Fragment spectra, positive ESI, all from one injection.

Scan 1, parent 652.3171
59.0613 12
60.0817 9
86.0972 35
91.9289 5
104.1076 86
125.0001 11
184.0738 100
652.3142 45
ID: By mass alone: 104.1076 C5H14NO+, 86.0972 C5H12N+, 60.0817 C3H10N+, 59.0613 C2H7N2+. Formula candidates: C42H42N3O4+ (83% of fragment height). Observed at 2.7 min.

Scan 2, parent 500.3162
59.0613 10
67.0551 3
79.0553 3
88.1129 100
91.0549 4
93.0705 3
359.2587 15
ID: By mass alone: 88.1129 C5H14N+, 59.0613 C2H7N2+. Observed at 2.7 min.

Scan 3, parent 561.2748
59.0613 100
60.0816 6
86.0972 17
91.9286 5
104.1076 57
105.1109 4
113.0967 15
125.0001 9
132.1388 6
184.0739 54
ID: By mass alone: 132.1388 C7H18NO+, 104.1076 C5H14NO+, 86.0972 C5H12N+, 60.0816 C3H10N+, 59.0613 C2H7N2+. Observed at 2.7 min.

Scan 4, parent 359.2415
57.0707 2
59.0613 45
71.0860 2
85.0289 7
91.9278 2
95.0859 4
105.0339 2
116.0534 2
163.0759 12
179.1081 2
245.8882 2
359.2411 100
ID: Composition C17H36NaO6+; not identified further. This ion alone may not settle the call. Observed at 2.7 min.

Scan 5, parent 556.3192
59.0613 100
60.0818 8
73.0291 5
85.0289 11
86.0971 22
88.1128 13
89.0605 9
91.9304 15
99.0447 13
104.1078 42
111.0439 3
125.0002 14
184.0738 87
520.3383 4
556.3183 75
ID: By mass alone: 104.1078 C5H14NO+, 89.0605 C4H9O2+, 88.1128 C5H14N+, 86.0971 C5H12N+, 85.0289 C4H5O2+, 60.0818 C3H10N+, 59.0613 C2H7N2+. Observed at 2.6 min.

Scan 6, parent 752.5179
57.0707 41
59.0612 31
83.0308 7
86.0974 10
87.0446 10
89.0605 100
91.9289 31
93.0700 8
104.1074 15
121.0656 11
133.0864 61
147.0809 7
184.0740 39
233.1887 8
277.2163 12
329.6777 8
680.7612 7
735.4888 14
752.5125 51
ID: By mass alone: 104.1074 C5H14NO+, 89.0605 C4H9O2+, 87.0446 C4H7O2+, 86.0974 C5H12N+, 59.0612 C2H7N2+, 57.0707 C4H9+. Formula candidates: C39H70N5O9+ (83% of fragment height). Observed at 2.7 min.

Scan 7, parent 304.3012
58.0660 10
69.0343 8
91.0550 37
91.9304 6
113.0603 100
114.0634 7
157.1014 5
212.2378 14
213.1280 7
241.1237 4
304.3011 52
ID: Composition C21H38N+; not identified further. Observed at 2.6 min.

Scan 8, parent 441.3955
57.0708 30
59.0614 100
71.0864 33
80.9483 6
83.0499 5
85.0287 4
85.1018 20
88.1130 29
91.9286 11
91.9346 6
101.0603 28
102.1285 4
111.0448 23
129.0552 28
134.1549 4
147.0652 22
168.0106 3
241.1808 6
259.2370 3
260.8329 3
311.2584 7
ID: Likely formula C27H52O4 ([M+H]+, ion C27H53O4+). Class: Fatty Acyls. Estimated probability 0.90. Observed at 2.6 min.
Candidates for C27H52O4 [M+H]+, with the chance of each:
  CCCCCCCCCCCCCOC(=O)CCCCC(=O)OCCCCCCCC (in silico), p=0.14
  none of these, p=0.86
Peak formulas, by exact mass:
  m/z 57.0708 C4H9+
  m/z 71.0864 C5H11+
  m/z 83.0499 C5H7O+
  m/z 85.1018 C6H13+
  m/z 101.0603 C5H9O2+
  m/z 111.0448 C6H7O2+
  m/z 129.0552 C6H9O3+
  m/z 147.0652 C6H11O4+
  m/z 241.1808 C14H25O3+
  m/z 311.2584 C19H35O3+

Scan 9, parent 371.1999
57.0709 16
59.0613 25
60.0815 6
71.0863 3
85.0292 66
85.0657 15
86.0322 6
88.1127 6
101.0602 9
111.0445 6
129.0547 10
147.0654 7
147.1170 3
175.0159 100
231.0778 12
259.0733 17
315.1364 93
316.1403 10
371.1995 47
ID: Likely formula C21H26N2O4 ([M+H]+, ion C21H27N2O4+). Estimated probability 0.76. Observed at 2.6 min.
Peak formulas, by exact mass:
  m/z 57.0709 C4H9+
  m/z 59.0613 C2H7N2+
  m/z 60.0815 C3H10N+
  m/z 85.0292 C4H5O2+
  m/z 85.0657 C5H9O+
  m/z 88.1127 C5H14N+
  m/z 101.0602 C5H9O2+
  m/z 111.0445 C6H7O2+
  m/z 129.0547 C6H9O3+
  m/z 147.0654 C6H11O4+
  m/z 231.0778 C12H11N2O3+
  m/z 259.0733 C13H11N2O4+
  m/z 315.1364 C17H19N2O4+ (loss of C4H8)
  m/z 371.1995 precursor

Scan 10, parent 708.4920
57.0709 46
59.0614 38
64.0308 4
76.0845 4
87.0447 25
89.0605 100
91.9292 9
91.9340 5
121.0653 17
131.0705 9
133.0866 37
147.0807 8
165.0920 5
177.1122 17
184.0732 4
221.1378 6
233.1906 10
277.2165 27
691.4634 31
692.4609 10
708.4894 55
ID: Best ion formula, uncertain: C36H70NO12+. Estimated probability 0.61. Observed at 2.7 min.
Candidates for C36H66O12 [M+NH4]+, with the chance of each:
  Octoxynol-11, CC(C)(C)CC(C)(C)c1ccc(OCCOCCOCCOCCOCCOCCOCCOCCOCCOCCOCCO)cc1, p=0.44
  CCCCCCCCc1ccc(OCCOCCOCCOCCOCCOCCOCCOCCOCCOCCOCCO)cc1, p=0.04
  none of these, p=0.52
Peak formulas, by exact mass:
  m/z 57.0709 C4H9+
  m/z 87.0447 C4H7O2+
  m/z 89.0605 C4H9O2+
  m/z 121.0653 C8H9O+
  m/z 131.0705 C6H11O3+
  m/z 133.0866 C6H13O3+
  m/z 147.0807 C10H11O+
  m/z 165.0920 C10H13O2+
  m/z 177.1122 C8H17O4+
  m/z 221.1378 C10H21O5+
  m/z 233.1906 C16H25O+
  m/z 277.2165 C18H29O2+
  m/z 691.4634 C36H67O12+ (loss of NH3)
  m/z 692.4609 C35H66NO12+ (loss of CH4)
  m/z 708.4894 precursor

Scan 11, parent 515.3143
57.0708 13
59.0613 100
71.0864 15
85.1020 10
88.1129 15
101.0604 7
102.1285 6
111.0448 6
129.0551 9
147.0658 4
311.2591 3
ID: Best ion formula, uncertain: C29H48KO5+. This ion alone may not settle the call. Some main peaks are unassigned, so the spectrum may be mixed. Observed at 2.6 min.

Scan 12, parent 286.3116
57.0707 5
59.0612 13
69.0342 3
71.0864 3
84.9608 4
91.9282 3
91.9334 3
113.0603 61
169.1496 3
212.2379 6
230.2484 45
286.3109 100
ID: Best ion formula, uncertain: C18H40NO+. Observed at 2.6 min.

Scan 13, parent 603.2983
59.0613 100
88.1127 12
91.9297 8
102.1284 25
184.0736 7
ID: By mass alone: 102.1284 C6H16N+, 88.1127 C5H14N+, 59.0613 C2H7N2+. Observed at 2.7 min.

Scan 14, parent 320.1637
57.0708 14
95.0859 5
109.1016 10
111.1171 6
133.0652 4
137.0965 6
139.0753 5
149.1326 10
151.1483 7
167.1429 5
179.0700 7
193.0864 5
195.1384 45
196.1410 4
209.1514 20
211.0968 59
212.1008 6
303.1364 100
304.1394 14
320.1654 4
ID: By mass alone: 111.1171 C8H15+, 109.1016 C8H13+, 57.0708 C4H9+. Observed at 2.6 min.

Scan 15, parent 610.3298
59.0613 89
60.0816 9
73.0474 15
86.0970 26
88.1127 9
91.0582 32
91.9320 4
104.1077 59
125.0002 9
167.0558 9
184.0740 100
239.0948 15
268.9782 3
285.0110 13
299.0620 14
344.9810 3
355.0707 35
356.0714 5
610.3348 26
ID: By mass alone: 104.1077 C5H14NO+, 88.1127 C5H14N+, 86.0970 C5H12N+, 60.0816 C3H10N+, 59.0613 C2H7N2+. Observed at 2.6 min.

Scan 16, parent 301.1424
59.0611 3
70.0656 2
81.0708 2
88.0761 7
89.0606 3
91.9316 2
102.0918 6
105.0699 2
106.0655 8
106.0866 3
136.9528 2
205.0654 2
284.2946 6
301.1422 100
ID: By mass alone: 106.0866 C4H12NO2+, 89.0606 C4H9O2+, 88.0761 C4H10NO+, 81.0708 C6H9+, 70.0656 C4H8N+, 59.0611 C2H7N2+. Observed at 2.7 min.

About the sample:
Instrument: Q-Exactive
Preparation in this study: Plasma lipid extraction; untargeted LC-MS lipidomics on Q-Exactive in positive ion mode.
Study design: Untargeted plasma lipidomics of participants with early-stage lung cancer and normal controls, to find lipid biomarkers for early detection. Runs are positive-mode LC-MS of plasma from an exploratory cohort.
Run type: pooled QC
Data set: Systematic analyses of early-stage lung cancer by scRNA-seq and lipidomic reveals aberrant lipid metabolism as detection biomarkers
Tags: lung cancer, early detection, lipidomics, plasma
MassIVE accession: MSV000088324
